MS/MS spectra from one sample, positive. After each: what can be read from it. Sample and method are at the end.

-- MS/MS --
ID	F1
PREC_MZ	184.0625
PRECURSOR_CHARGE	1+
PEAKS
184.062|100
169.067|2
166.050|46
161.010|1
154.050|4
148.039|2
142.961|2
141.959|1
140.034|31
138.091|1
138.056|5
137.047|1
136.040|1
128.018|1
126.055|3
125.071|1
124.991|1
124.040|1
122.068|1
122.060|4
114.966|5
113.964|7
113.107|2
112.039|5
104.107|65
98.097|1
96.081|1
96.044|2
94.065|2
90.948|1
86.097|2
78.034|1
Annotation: By mass alone: 154.050 C7H8NO3+, 140.034 C6H6NO3+, 138.056 C7H8NO2+, 122.060 C7H8NO+, 104.107 C5H14NO+. Commonly read as 104.107 (choline), though other structures fit. Observed at 30 s.

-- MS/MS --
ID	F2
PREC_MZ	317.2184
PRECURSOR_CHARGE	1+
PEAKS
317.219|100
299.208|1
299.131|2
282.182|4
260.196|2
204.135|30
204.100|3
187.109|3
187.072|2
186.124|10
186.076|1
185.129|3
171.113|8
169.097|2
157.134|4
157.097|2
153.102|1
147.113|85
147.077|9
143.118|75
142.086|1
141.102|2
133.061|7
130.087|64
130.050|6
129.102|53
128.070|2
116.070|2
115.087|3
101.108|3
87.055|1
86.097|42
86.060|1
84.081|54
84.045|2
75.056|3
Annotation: [M+H]+ of C14H28N4O4; a weak lead is isoleucylglycyllysine, CCC(C)C(N)C(=O)NCC(=O)NC(CCCCN)C(=O)O or something close to it. Likely class: Polypeptides. Confidence 0.51. Observed at 34 s.
Peak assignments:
m/z 75.056 C2H7N2O+
m/z 84.081 C5H10N+
m/z 86.097 C5H12N+
m/z 129.102 C6H13N2O+
m/z 130.050 C5H8NO3+
m/z 130.087 C6H12NO2+
m/z 133.061 C4H9N2O3+
m/z 143.118 C7H15N2O+
m/z 147.077 C5H11N2O3+
m/z 147.113 C6H15N2O2+
m/z 157.134 C8H17N2O+
m/z 171.113 C8H15N2O2+
m/z 186.124 C8H16N3O2+
m/z 204.135 C8H18N3O3+
m/z 282.182 C14H24N3O3+ loss of H2O + NH3
m/z 317.219 C14H29N4O4+ (precursor)
Chance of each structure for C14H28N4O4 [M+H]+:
9% leucylglycyllysine, CC(C)CC(N)C(=O)NCC(=O)NC(CCCCN)C(=O)O
7% isoleucylglycyllysine, CCC(C)C(N)C(=O)NCC(=O)NC(CCCCN)C(=O)O
4% glycylisoleucyllysine, CCC(C)C(NC(=O)CN)C(=O)NC(CCCCN)C(=O)O
80% not listed

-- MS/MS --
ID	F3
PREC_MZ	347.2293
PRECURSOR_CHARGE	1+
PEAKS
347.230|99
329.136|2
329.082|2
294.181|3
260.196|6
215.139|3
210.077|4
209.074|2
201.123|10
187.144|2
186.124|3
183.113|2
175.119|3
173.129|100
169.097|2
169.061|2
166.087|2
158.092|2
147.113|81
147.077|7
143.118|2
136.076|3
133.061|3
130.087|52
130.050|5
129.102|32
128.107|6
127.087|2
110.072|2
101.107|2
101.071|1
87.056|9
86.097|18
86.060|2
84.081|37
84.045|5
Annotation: [M+H]+ of C15H30N4O5; a weak lead is isoleucylseryllysine, CCC(C)C(N)C(=O)NC(CO)C(=O)NC(CCCCN)C(=O)O or something close to it. Confidence 0.52. Observed at 35 s.
Peak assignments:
m/z 84.045 C4H6NO+
m/z 84.081 C5H10N+
m/z 86.097 C5H12N+
m/z 87.056 C3H7N2O+
m/z 128.107 C7H14NO+
m/z 129.102 C6H13N2O+
m/z 130.050 C5H8NO3+
m/z 130.087 C6H12NO2+
m/z 147.077 C5H11N2O3+
m/z 147.113 C6H15N2O2+
m/z 173.129 C8H17N2O2+
m/z 201.123 C9H17N2O3+
m/z 347.230 C15H31N4O5+ (precursor)

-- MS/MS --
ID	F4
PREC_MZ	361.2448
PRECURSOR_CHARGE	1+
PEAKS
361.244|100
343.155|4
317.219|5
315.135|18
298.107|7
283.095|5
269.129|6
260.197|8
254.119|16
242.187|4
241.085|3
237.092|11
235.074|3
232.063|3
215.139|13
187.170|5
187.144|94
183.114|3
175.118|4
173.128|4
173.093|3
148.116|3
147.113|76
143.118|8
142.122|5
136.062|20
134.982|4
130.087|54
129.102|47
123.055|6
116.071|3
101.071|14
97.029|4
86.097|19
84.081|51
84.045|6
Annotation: C16H33N4O5+; most likely C16H32N4O5 as [M+H]+. No structure assigned. Confidence 0.96. Observed at 35 s.
Peak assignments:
m/z 84.045 C4H6NO+
m/z 84.081 C5H10N+
m/z 86.097 C5H12N+
m/z 97.029 C5H5O2+
m/z 101.071 C4H9N2O+
m/z 123.055 C6H7N2O+
m/z 129.102 C6H13N2O+
m/z 130.087 C6H12NO2+
m/z 142.122 C8H16NO+
m/z 143.118 C7H15N2O+
m/z 147.113 C6H15N2O2+
m/z 187.144 C9H19N2O2+
m/z 187.170 C11H23O2+
m/z 215.139 C10H19N2O3+
m/z 242.187 C12H24N3O2+
m/z 260.197 C12H26N3O3+
m/z 317.219 C14H29N4O4+ loss of C2H4O
m/z 361.244 C16H33N4O5+ (precursor)
Chance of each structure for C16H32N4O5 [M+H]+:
18% threonylisoleucyllysine, CCC(C)C(NC(=O)C(N)C(C)O)C(=O)NC(CCCCN)C(=O)O
5% threonylleucyllysine, CC(C)CC(NC(=O)C(N)C(C)O)C(=O)NC(CCCCN)C(=O)O
77% not listed

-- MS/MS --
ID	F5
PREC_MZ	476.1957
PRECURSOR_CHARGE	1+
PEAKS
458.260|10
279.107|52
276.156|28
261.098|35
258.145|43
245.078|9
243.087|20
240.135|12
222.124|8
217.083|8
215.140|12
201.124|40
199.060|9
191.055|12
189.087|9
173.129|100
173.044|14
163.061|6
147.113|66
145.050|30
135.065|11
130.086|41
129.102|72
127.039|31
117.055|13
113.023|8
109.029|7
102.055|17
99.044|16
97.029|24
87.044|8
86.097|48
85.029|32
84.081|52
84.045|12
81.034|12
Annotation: By mass alone: 173.129 C8H17N2O2+, 163.061 C6H11O5+, 147.113 C6H15N2O2+, 145.050 C6H9O4+, 130.086 C6H12NO2+, 129.102 C6H13N2O+, 127.039 C6H7O3+, 117.055 C5H9O3+, 113.023 C5H5O3+, 109.029 C6H5O2+, 102.055 C4H8NO2+, 99.044 C5H7O2+, 97.029 C5H5O2+, 87.044 C4H7O2+, 86.097 C5H12N+, 85.029 C4H5O2+, 84.081 C5H10N+, 84.045 C4H6NO+, 81.034 C5H5O+. Commonly read as 86.097 (leucine or isoleucine immonium), 84.081 (lysine or pipecolate immonium), though other structures fit. Observed at 35 s.

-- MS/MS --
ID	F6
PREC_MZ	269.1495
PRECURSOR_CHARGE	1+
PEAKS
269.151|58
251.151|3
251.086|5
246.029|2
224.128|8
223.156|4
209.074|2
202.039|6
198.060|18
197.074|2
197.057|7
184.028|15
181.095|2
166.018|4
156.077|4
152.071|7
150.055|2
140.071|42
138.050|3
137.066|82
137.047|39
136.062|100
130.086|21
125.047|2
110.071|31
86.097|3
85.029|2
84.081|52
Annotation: Ion formula probably C13H21N2O4+. The call may need more than this one scan. Observed at 37 s.

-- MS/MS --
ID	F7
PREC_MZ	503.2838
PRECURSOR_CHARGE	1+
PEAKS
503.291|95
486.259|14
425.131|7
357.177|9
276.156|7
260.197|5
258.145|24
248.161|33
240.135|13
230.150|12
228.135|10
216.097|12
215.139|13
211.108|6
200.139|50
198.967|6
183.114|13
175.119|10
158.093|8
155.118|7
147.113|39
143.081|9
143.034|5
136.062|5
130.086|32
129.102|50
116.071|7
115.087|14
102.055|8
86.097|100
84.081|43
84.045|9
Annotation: By mass alone: 155.118 C8H15N2O+, 147.113 C6H15N2O2+, 143.081 C6H11N2O2+, 136.062 C5H6N5+, 130.086 C6H12NO2+, 129.102 C6H13N2O+, 116.071 C5H10NO2+, 115.087 C5H11N2O+, 102.055 C4H8NO2+, 86.097 C5H12N+, 84.081 C5H10N+, 84.045 C4H6NO+. Commonly read as 86.097 (leucine or isoleucine immonium), 84.081 (lysine or pipecolate immonium), though other structures fit. Formula candidates: C21H39N6O8+ (score 0.10, explains 92%). Observed at 37 s.

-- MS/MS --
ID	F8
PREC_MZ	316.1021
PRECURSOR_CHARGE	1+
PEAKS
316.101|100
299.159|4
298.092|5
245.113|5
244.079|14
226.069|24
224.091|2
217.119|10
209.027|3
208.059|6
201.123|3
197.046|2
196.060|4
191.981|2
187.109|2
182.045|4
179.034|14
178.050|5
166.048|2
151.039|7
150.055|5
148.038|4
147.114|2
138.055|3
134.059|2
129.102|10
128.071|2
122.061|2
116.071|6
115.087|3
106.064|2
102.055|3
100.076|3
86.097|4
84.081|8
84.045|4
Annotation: Losses from the precursor: H2O to 298.092. By mass alone: 138.055 C7H8NO2+, 129.102 C6H13N2O+, 128.071 C6H10NO2+, 116.071 C5H10NO2+, 115.087 C5H11N2O+, 102.055 C4H8NO2+, 100.076 C5H10NO+, 86.097 C5H12N+, 84.081 C5H10N+, 84.045 C4H6NO+. Commonly read as 86.097 (leucine or isoleucine immonium), 84.081 (lysine or pipecolate immonium), 84.045 (glutamate or glutamine fragment), though other structures fit. Observed at 38 s.

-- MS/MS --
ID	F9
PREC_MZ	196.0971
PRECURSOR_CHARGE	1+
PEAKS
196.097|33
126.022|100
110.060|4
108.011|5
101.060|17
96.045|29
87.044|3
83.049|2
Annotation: Ion formula C10H14NO3+; adduct and structure open. Much of the strong signal is not assigned to this ion. Observed at 42 s.

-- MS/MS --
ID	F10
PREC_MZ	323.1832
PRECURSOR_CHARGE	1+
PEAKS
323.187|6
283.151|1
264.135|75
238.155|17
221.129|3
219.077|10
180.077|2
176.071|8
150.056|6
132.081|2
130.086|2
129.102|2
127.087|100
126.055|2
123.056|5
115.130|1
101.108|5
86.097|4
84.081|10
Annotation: Ion formula probably C14H23N6O3+. Confidence 0.58. Observed at 46 s.
Peak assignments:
m/z 84.081 C5H10N+
m/z 101.108 C5H13N2+
m/z 123.056 C6H7N2O+
m/z 127.087 C6H11N2O+
m/z 150.056 C8H8NO2+
m/z 176.071 C10H10NO2+
m/z 219.077 C11H11N2O3+
m/z 238.155 C12H20N3O2+ loss of C2H3N3O
m/z 264.135 C13H18N3O3+ loss of CH5N3

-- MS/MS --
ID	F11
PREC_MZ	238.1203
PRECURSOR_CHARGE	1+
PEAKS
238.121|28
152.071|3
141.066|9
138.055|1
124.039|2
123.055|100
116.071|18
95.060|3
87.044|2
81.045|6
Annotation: By mass alone: 141.066 C6H9N2O2+, 123.055 C6H7N2O+, 116.071 C5H10NO2+, 81.045 C4H5N2+. Observed at 46 s.

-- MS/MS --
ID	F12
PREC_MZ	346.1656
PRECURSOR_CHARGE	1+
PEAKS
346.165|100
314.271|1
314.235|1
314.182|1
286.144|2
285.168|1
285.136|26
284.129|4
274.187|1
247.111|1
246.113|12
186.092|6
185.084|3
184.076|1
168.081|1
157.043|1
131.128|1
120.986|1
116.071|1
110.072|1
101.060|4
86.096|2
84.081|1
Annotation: Formula candidates: C19H24NO5+ (score 0.79, explains 79%). If C19H24NO5+: assigned ions: 286.144 C17H20NO3+, 284.129 C17H18NO3+, 246.113 C14H16NO3+, 186.092 C12H12NO+, 101.060 C5H9O2+, 86.096 C5H12N+, 84.081 C5H10N+. Observed at 118 s.

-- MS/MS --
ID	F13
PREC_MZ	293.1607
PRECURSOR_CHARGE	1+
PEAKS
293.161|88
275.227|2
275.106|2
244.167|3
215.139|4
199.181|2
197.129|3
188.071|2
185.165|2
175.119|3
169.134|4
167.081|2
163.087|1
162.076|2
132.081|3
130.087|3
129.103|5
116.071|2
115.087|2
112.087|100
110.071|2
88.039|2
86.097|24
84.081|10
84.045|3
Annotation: By mass alone: 129.103 C6H13N2O+, 112.087 C5H10N3+, 86.097 C5H12N+, 84.081 C5H10N+. Commonly read as 86.097 (leucine or isoleucine immonium), though other structures fit. Formula candidates: C14H21N4O3+ (score 0.29, explains 83%). Observed at 120 s.

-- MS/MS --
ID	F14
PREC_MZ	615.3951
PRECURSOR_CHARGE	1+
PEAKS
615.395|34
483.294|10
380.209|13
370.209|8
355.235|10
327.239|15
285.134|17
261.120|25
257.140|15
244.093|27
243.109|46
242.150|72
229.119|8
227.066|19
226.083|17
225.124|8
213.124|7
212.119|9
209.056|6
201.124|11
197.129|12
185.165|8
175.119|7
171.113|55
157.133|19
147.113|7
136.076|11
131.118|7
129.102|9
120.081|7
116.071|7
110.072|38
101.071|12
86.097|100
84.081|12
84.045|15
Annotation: By mass alone: 171.113 C8H15N2O2+, 157.133 C8H17N2O+, 147.113 C6H15N2O2+, 136.076 C8H10NO+, 131.118 C6H15N2O+, 129.102 C6H13N2O+, 120.081 C8H10N+, 116.071 C5H10NO2+, 110.072 C5H8N3+, 101.071 C4H9N2O+, 86.097 C5H12N+, 84.081 C5H10N+, 84.045 C4H6NO+. Commonly read as 110.072 (histidine immonium), 86.097 (leucine or isoleucine immonium), though other structures fit. Observed at 122 s.

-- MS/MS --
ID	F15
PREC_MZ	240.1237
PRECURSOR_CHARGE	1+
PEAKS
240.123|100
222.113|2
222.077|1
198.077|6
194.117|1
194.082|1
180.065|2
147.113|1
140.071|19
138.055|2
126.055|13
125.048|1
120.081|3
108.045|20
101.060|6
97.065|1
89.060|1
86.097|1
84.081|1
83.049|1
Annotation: C12H18NO4+; most likely C12H17NO4 as [M+H]+. No structure assigned. A better scan would help confirm this. Confidence 0.87. Observed at 123 s.
Peak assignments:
m/z 83.049 C5H7O+
m/z 84.081 C5H10N+
m/z 86.097 C5H12N+
m/z 101.060 C5H9O2+
m/z 108.045 C6H6NO+
m/z 120.081 C8H10N+
m/z 126.055 C6H8NO2+
m/z 138.055 C7H8NO2+
m/z 140.071 C7H10NO2+
m/z 180.065 C9H10NO3+ loss of C3H8O
m/z 198.077 C9H12NO4+ loss of C3H6
m/z 222.113 C12H16NO3+ loss of H2O
m/z 240.123 C12H18NO4+ (precursor)

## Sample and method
Source: Mus musculus
MS platform: Q Exactive
Preparation in this study: Feces homogenized in 50% MeOH/water 1:10 w/v, dried, resuspended with sulfadimethoxine standard. Kinetex polar C18 UPLC, Q Exactive Orbitrap, positive ESI, data-dependent MS/MS.
Study design: Fecal metabolomics of mice lacking the bile acid regulators Fxr and Shp (double knockout) and wild type, of both sexes, to study sex differences in bile acid excretion and liver cancer risk. Two samples come from mice given a bile acid sequestrant (cholestyramine).
Run details: material: feces; extract: 50% methanol in water; method: LC-MS/MS positive mode, Q Exactive, C18
Study: Sex differences in HCC mouse fecal
Keywords: bile acids, cholestasis, sex differences, fecal
